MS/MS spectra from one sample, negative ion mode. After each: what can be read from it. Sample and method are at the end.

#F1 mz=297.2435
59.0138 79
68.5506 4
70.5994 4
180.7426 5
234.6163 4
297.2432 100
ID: Ion formula C18H33O3-; adduct and structure open. May be an in-source fragment. RT = 862 s CE 30.
Fragment ions: m/z 297.2432 precursor; m/z 59.0138 C2H3O2-

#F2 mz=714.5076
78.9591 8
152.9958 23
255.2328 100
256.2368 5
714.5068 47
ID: Ion C39H73NO8P-, likely [M-H]- of C39H74NO8P; structure open. Class: Glycerophospholipids. RT = 892 s CE 30.
Chance of each structure for C39H74NO8P [M-H]-: LNAPE 16:0/N-18:2, CCCCCC=CCC=CCCCCCCCC(=O)NCCOP(=O)(O)OCC(O)COC(=O)CCCCCCCCCCCCCCC: 0.17; CCCC=CCC=CCCCCCCCC(=O)NCCOP(=O)(O)OCC(O)COC(=O)CCCCCCCCCCCCCCCCC: 0.04; CCCCC=CCC=CCCCCCCCC(=O)NCCOP(=O)(O)OCC(O)COC(=O)CCCCCCCCCCCCCCCC: 0.04; CCCCCCC=CCC=CCCCCCCCC(=O)NCCOP(=O)(O)OCC(O)COC(=O)CCCCCCCCCCCCCC: 0.04; something else: 0.71
Fragment ions: m/z 714.5068 precursor; m/z 255.2328 C16H31O2-; m/z 152.9958 C3H6O5P-; m/z 78.9591 O3P-

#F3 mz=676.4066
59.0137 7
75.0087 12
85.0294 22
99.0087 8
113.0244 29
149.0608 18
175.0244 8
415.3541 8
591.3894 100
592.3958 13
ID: No formula scored well. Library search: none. RT = 968 s CE 30.

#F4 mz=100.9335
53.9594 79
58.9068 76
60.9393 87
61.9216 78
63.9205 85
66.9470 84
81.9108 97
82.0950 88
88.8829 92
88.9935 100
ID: Likely inorganic or metal-containing ion. RT = 998 s CE 30.

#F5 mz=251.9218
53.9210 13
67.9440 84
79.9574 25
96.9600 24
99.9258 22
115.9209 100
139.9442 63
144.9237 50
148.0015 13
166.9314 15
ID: Likely inorganic or metal-containing ion. RT = 1082 s CE 30.

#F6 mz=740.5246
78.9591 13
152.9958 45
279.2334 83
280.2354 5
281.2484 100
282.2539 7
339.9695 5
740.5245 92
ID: Tentatively the lipid PE 36:3 (C41H76NO8P, [M-H]-). RT = 1085 s CE 30.
Fragment ions: m/z 740.5245 precursor; m/z 281.2484 C18H33O2-; m/z 279.2334 C18H31O2-; m/z 152.9958 C3H6O5P-; m/z 78.9591 O3P-

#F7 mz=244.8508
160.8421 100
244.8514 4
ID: Likely inorganic or metal-containing ion. RT = 1090 s CE 30.

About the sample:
MS platform: Thermo Scientific Q Exactive Plus
